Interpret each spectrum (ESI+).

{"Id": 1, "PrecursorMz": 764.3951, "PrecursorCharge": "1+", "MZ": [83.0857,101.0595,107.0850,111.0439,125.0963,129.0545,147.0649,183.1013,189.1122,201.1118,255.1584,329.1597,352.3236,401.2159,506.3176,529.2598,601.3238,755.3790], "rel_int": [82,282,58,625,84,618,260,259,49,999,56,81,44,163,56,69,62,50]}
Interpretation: Fragments with one fitting formula: 129.0545 C6H9O3+, 111.0439 C6H7O2+, 107.0850 C8H11+, 101.0595 C5H9O2+, 83.0857 C6H11+. RT = 322 s

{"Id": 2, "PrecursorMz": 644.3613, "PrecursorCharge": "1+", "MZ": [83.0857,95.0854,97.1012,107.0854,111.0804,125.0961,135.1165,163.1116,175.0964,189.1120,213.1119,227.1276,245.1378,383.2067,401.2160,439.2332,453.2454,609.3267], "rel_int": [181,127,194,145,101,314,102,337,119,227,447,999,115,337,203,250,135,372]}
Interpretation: Fragments with one fitting formula: 163.1116 C11H15O+, 135.1165 C10H15+, 111.0804 C7H11O+, 107.0854 C8H11+, 97.1012 C7H13+, 95.0854 C7H11+, 83.0857 C6H11+. Candidate ion formulas, none certain: C32H54NO12+ (96% of fragment height). RT = 323 s

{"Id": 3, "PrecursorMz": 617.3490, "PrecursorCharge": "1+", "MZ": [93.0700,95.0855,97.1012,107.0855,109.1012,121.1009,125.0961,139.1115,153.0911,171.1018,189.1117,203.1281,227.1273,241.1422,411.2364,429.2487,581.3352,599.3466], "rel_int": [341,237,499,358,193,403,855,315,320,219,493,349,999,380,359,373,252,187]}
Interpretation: Fragments with one fitting formula: 171.1018 C9H15O3+, 153.0911 C9H13O2+, 139.1115 C9H15O+, 109.1012 C8H13+, 107.0855 C8H11+, 97.1012 C7H13+, 95.0855 C7H11+, 93.0700 C7H9+. RT = 324 s

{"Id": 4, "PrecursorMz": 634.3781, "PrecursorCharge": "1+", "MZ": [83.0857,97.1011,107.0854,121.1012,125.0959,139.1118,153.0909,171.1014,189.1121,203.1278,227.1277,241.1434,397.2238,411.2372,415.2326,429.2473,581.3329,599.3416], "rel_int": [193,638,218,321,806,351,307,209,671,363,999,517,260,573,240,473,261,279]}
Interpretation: Ion formula probably C31H56NO12+. RT = 324 s.
Peaks: m/z 599.3416 C31H51O11+ loss of H2O + NH3 | m/z 581.3329 C31H49O10+ loss of 2 H2O + NH3 | m/z 429.2473 C22H37O8+ | m/z 415.2326 C21H35O8+ | m/z 411.2372 C22H35O7+ | m/z 241.1434 C13H21O4+ | m/z 227.1277 C12H19O4+ | m/z 203.1278 C10H19O4+ | m/z 189.1121 C9H17O4+ | m/z 171.1014 C9H15O3+ | m/z 153.0909 C9H13O2+ | m/z 139.1118 C9H15O+ | m/z 107.0854 C8H11+ | m/z 97.1011 C7H13+ | m/z 83.0857 C6H11+

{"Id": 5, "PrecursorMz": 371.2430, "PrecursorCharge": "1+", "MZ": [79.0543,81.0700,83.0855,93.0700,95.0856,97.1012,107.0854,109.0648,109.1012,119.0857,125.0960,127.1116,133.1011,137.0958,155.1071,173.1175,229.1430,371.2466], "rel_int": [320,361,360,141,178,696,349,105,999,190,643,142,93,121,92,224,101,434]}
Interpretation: Likely formula C20H34O6 ([M+H]+, ion C20H35O6+). RT = 324 s.
Peaks: m/z 371.2466 precursor | m/z 229.1430 C12H21O4+ | m/z 173.1175 C9H17O3+ | m/z 155.1071 C9H15O2+ | m/z 137.0958 C9H13O+ | m/z 133.1011 C10H13+ | m/z 127.1116 C8H15O+ | m/z 119.0857 C9H11+ | m/z 109.1012 C8H13+ | m/z 109.0648 C7H9O+ | m/z 107.0854 C8H11+ | m/z 97.1012 C7H13+ | m/z 95.0856 C7H11+ | m/z 93.0700 C7H9+ | m/z 83.0855 C6H11+ | m/z 81.0700 C6H9+ | m/z 79.0543 C6H7+

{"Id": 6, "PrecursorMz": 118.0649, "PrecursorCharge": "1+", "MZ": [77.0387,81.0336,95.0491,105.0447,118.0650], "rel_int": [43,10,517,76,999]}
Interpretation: Ion formula probably C8H8N+. RT = 325 s

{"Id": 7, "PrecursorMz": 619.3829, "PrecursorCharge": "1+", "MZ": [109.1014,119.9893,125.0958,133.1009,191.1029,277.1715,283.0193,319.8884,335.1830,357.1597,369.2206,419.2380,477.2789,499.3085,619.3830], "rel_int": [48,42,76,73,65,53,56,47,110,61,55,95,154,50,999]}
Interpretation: Ion formula probably C35H55O9+. This scan alone may not settle the call. RT = 326 s

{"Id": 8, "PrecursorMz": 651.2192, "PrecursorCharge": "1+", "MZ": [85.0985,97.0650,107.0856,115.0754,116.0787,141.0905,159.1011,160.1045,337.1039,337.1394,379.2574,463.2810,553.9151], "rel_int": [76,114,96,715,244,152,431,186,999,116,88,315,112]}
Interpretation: Ion formula probably C36H36NaO10+. RT = 327 s.
Peaks: m/z 337.1039 C18H18NaO5+ | m/z 159.1011 C8H15O3+ | m/z 141.0905 C8H13O2+ | m/z 115.0754 C6H11O2+ | m/z 107.0856 C8H11+ | m/z 97.0650 C6H9O+

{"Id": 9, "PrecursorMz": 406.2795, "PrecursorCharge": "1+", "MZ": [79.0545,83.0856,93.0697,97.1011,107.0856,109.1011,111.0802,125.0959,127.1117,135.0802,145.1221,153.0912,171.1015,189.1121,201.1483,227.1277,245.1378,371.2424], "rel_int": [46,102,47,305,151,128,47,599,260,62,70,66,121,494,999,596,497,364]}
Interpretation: Ion formula probably C20H40NO7+. RT = 327 s.
Peaks: m/z 371.2424 C20H35O6+ loss of H2O + NH3 | m/z 245.1378 C12H21O5+ | m/z 201.1483 C11H21O3+ | m/z 189.1121 C9H17O4+ | m/z 171.1015 C9H15O3+ | m/z 153.0912 C9H13O2+ | m/z 145.1221 C8H17O2+ | m/z 135.0802 C9H11O+ | m/z 127.1117 C8H15O+ | m/z 111.0802 C7H11O+ | m/z 109.1011 C8H13+ | m/z 107.0856 C8H11+ | m/z 97.1011 C7H13+ | m/z 93.0697 C7H9+ | m/z 83.0856 C6H11+ | m/z 79.0545 C6H7+

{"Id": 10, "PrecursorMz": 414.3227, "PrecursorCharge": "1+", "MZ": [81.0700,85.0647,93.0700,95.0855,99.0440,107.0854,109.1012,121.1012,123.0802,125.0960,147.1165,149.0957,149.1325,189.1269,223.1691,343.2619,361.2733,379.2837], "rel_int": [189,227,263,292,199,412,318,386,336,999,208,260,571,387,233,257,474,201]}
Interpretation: Candidate ion formulas, none certain: C23H44NO5+ (100% of fragment height). Under C23H44NO5+: assigned ions: 379.2837 C23H39O4+, 361.2733 C23H37O3+, 343.2619 C23H35O2+, 223.1691 C14H23O2+, 189.1269 C13H17O+, 149.1325 C11H17+, 149.0957 C10H13O+, 147.1165 C11H15+, 123.0802 C8H11O+, 109.1012 C8H13+, 107.0854 C8H11+, 99.0440 C5H7O2+, 95.0855 C7H11+, 93.0700 C7H9+, 85.0647 C5H9O+, 81.0700 C6H9+. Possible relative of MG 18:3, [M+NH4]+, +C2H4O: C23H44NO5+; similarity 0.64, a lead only. RT = 327 s

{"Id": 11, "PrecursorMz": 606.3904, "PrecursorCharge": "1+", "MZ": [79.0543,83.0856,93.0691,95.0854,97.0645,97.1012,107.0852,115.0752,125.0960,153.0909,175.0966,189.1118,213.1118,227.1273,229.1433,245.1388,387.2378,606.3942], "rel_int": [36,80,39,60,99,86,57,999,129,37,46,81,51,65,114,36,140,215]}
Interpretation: Ion formula probably C27H60NO11S+. This scan alone may not settle the call. RT = 328 s.
Peaks: m/z 606.3942 precursor | m/z 229.1433 C12H21O4+ | m/z 227.1273 C12H19O4+ | m/z 213.1118 C11H17O4+ | m/z 189.1118 C9H17O4+ | m/z 175.0966 C8H15O4+ | m/z 115.0752 C6H11O2+ | m/z 107.0852 C8H11+ | m/z 97.1012 C7H13+ | m/z 97.0645 C6H9O+ | m/z 95.0854 C7H11+ | m/z 83.0856 C6H11+
Chance of each structure for C27H56O11S [M+NH4]+: CCCCCCCCCCCCCOCCOCCOCCOCCOCCOCCOCCOS(=O)(=O)O (26%) | not listed (74%)

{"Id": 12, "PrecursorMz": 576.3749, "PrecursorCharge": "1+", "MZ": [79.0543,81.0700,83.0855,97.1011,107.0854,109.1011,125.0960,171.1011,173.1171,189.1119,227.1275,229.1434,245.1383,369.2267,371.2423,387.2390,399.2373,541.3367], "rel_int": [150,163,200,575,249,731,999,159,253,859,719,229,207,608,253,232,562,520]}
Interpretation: Ion formula probably C29H54NO10+. RT = 329 s.
Peaks: m/z 541.3367 C29H49O9+ loss of H2O + NH3 | m/z 399.2373 C21H35O7+ | m/z 387.2390 C20H35O7+ | m/z 371.2423 C20H35O6+ | m/z 369.2267 C20H33O6+ | m/z 245.1383 C12H21O5+ | m/z 229.1434 C12H21O4+ | m/z 227.1275 C12H19O4+ | m/z 189.1119 C9H17O4+ | m/z 173.1171 C9H17O3+ | m/z 171.1011 C9H15O3+ | m/z 109.1011 C8H13+ | m/z 107.0854 C8H11+ | m/z 97.1011 C7H13+ | m/z 83.0855 C6H11+ | m/z 81.0700 C6H9+ | m/z 79.0543 C6H7+

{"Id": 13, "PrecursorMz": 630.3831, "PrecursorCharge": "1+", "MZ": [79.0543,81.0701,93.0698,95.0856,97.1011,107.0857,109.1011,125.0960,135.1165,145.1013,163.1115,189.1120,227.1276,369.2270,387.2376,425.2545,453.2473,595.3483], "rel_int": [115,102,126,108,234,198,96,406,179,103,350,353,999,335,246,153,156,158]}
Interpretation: Likely formula C32H52O11 ([M+NH4]+, ion C32H56NO11+). RT = 329 s.
Peaks: m/z 595.3483 C32H51O10+ loss of H2O + NH3 | m/z 453.2473 C24H37O8+ | m/z 425.2545 C23H37O7+ | m/z 387.2376 C20H35O7+ | m/z 369.2270 C20H33O6+ | m/z 227.1276 C12H19O4+ | m/z 189.1120 C9H17O4+ | m/z 163.1115 C11H15O+ | m/z 145.1013 C11H13+ | m/z 135.1165 C10H15+ | m/z 109.1011 C8H13+ | m/z 107.0857 C8H11+ | m/z 97.1011 C7H13+ | m/z 95.0856 C7H11+ | m/z 93.0698 C7H9+ | m/z 81.0701 C6H9+ | m/z 79.0543 C6H7+

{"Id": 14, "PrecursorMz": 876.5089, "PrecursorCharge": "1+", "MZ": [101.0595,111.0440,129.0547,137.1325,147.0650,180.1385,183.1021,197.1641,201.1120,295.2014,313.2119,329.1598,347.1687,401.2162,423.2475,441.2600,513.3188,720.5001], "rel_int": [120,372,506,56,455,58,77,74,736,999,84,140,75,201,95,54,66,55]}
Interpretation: Fragments with one fitting formula: 137.1325 C10H17+, 129.0547 C6H9O3+, 111.0440 C6H7O2+, 101.0595 C5H9O2+. RT = 330 s

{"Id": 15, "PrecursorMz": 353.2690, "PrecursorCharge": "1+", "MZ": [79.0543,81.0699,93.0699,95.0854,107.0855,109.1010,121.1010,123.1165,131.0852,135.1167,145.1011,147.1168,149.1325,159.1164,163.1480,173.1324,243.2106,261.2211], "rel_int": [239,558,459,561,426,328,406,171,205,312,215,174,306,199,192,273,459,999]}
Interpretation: Tentatively the lipid MG 18:3 (C21H36O4, [M+H]+). RT = 330 s.
Peaks: m/z 261.2211 C18H29O+ loss of C3H8O3 | m/z 243.2106 C18H27+ | m/z 173.1324 C13H17+ | m/z 163.1480 C12H19+ | m/z 159.1164 C12H15+ | m/z 149.1325 C11H17+ | m/z 147.1168 C11H15+ | m/z 145.1011 C11H13+ | m/z 135.1167 C10H15+ | m/z 131.0852 C10H11+ | m/z 123.1165 C9H15+ | m/z 109.1010 C8H13+ | m/z 107.0855 C8H11+ | m/z 95.0854 C7H11+ | m/z 93.0699 C7H9+ | m/z 81.0699 C6H9+ | m/z 79.0543 C6H7+

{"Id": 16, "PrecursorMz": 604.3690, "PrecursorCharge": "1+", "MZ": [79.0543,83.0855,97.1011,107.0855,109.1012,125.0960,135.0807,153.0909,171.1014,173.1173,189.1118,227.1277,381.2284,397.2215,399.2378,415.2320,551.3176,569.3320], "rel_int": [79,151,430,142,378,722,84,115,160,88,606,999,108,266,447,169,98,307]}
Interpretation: Ion formula probably C30H54NO11+. RT = 332 s.
Peaks: m/z 569.3320 C30H49O10+ loss of H2O + NH3 | m/z 415.2320 C21H35O8+ | m/z 399.2378 C21H35O7+ | m/z 397.2215 C21H33O7+ | m/z 381.2284 C21H33O6+ | m/z 227.1277 C12H19O4+ | m/z 189.1118 C9H17O4+ | m/z 173.1173 C9H17O3+ | m/z 171.1014 C9H15O3+ | m/z 153.0909 C9H13O2+ | m/z 135.0807 C9H11O+ | m/z 109.1012 C8H13+ | m/z 107.0855 C8H11+ | m/z 97.1011 C7H13+ | m/z 83.0855 C6H11+ | m/z 79.0543 C6H7+

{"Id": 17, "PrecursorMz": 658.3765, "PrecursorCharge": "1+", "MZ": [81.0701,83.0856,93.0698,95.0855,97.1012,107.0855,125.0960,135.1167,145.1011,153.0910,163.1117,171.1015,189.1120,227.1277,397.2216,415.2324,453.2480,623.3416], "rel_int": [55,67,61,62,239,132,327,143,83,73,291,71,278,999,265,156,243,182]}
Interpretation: Ion formula probably C33H56NO12+. This scan alone may not settle the call. RT = 333 s.
Peaks: m/z 623.3416 C33H51O11+ loss of H2O + NH3 | m/z 453.2480 C24H37O8+ | m/z 415.2324 C21H35O8+ | m/z 397.2216 C21H33O7+ | m/z 227.1277 C12H19O4+ | m/z 189.1120 C9H17O4+ | m/z 171.1015 C9H15O3+ | m/z 163.1117 C11H15O+ | m/z 153.0910 C9H13O2+ | m/z 145.1011 C11H13+ | m/z 135.1167 C10H15+ | m/z 107.0855 C8H11+ | m/z 97.1012 C7H13+ | m/z 95.0855 C7H11+ | m/z 93.0698 C7H9+ | m/z 83.0856 C6H11+ | m/z 81.0701 C6H9+

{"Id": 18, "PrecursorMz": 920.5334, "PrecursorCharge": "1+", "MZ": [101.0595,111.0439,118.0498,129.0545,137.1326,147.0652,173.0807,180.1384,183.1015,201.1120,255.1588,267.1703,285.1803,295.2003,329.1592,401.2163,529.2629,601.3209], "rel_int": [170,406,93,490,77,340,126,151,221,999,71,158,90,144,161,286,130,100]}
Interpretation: Fragments with one fitting formula: 147.0652 C6H11O4+, 137.1326 C10H17+, 129.0545 C6H9O3+, 118.0498 C4H8NO3+, 111.0439 C6H7O2+, 101.0595 C5H9O2+. RT = 333 s

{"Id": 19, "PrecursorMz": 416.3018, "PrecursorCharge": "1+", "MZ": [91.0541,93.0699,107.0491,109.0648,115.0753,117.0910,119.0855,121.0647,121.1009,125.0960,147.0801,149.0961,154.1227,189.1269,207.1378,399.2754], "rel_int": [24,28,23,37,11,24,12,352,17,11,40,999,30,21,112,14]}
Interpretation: Ion formula probably C22H42NO6+. RT = 335 s.
Peaks: m/z 207.1378 C13H19O2+ | m/z 149.0961 C10H13O+ | m/z 121.0647 C8H9O+

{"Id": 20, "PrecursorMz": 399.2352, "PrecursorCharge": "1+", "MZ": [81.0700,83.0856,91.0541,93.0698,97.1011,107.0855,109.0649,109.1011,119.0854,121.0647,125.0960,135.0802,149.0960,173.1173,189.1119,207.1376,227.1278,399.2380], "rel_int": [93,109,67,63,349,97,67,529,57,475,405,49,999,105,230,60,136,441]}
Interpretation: Fragments with one fitting formula: 173.1173 C9H17O3+, 149.0960 C10H13O+, 121.0647 C8H9O+, 119.0854 C9H11+, 109.1011 C8H13+, 109.0649 C7H9O+, 107.0855 C8H11+, 97.1011 C7H13+, 93.0698 C7H9+, 91.0541 C7H7+, 83.0856 C6H11+, 81.0700 C6H9+. Candidate ion formulas, none certain: C19H36NaO7+ (100% of fragment height). RT = 335 s

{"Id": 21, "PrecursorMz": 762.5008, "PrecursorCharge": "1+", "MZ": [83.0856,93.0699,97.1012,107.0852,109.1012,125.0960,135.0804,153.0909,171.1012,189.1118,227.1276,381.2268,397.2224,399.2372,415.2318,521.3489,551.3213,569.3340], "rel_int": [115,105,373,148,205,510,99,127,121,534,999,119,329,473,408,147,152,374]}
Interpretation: Likely formula C39H68O13 ([M+NH4]+, ion C39H72NO13+). RT = 335 s.
Peaks: m/z 415.2318 C21H35O8+ | m/z 399.2372 C21H35O7+ | m/z 397.2224 C21H33O7+ | m/z 381.2268 C21H33O6+ | m/z 227.1276 C12H19O4+ | m/z 189.1118 C9H17O4+ | m/z 171.1012 C9H15O3+ | m/z 153.0909 C9H13O2+ | m/z 135.0804 C9H11O+ | m/z 109.1012 C8H13+ | m/z 107.0852 C8H11+ | m/z 97.1012 C7H13+ | m/z 93.0699 C7H9+ | m/z 83.0856 C6H11+

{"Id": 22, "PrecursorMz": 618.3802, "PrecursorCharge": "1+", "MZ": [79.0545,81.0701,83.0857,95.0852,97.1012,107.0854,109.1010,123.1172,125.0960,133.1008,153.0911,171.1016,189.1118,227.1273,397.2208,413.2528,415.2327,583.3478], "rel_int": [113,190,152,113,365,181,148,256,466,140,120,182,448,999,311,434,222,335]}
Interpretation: Fragments with one fitting formula: 171.1016 C9H15O3+, 153.0911 C9H13O2+, 133.1008 C10H13+, 123.1172 C9H15+, 109.1010 C8H13+, 107.0854 C8H11+, 97.1012 C7H13+, 95.0852 C7H11+, 83.0857 C6H11+, 81.0701 C6H9+, 79.0545 C6H7+. RT = 337 s

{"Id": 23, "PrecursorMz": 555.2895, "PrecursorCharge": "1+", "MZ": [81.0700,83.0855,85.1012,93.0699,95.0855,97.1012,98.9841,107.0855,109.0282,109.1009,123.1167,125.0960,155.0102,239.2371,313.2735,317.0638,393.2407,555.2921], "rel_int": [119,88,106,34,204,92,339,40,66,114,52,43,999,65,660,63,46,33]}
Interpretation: Probably LPI 16:0, C25H49O12P, as [M+H-H2O]+. RT = 338 s.
Peaks: m/z 555.2921 precursor | m/z 393.2407 C19H38O6P+ | m/z 317.0638 C9H18O10P+ | m/z 313.2735 C19H37O3+ | m/z 239.2371 C16H31O+ | m/z 155.0102 C3H8O5P+ | m/z 123.1167 C9H15+ | m/z 109.1009 C8H13+ | m/z 109.0282 C6H5O2+ | m/z 98.9841 H4O4P+ | m/z 97.1012 C7H13+ | m/z 95.0855 C7H11+ | m/z 85.1012 C6H13+ | m/z 83.0855 C6H11+ | m/z 81.0700 C6H9+

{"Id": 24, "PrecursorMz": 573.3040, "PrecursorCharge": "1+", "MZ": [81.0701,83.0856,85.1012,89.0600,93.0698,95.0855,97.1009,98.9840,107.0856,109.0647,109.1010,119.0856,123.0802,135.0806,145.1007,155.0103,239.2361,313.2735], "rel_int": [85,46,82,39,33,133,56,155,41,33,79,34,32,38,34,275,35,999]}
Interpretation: Tentatively the lipid LPI 16:0 (C25H49O12P, [M+H]+). This scan alone may not settle the call. RT = 338 s.
Peaks: m/z 313.2735 C19H37O3+ | m/z 155.0103 C3H8O5P+ | m/z 109.1010 C8H13+ | m/z 107.0856 C8H11+ | m/z 98.9840 H4O4P+ | m/z 97.1009 C7H13+ | m/z 95.0855 C7H11+ | m/z 85.1012 C6H13+ | m/z 83.0856 C6H11+ | m/z 81.0701 C6H9+

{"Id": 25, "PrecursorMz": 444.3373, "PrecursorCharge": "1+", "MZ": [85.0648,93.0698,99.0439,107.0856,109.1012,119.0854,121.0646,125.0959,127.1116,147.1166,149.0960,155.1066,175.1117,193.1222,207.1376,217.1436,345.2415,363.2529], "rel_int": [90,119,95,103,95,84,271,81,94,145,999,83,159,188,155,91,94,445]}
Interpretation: Fragments with one fitting formula: 155.1066 C9H15O2+, 149.0960 C10H13O+, 147.1166 C11H15+, 127.1116 C8H15O+, 121.0646 C8H9O+, 119.0854 C9H11+, 109.1012 C8H13+, 107.0856 C8H11+, 99.0439 C5H7O2+, 93.0698 C7H9+, 85.0648 C5H9O+. RT = 339 s

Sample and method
Study organism: Homo sapiens
Mass spectrometer: Q Exactive
Sample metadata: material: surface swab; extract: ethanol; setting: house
Title: Homechem LCMS data
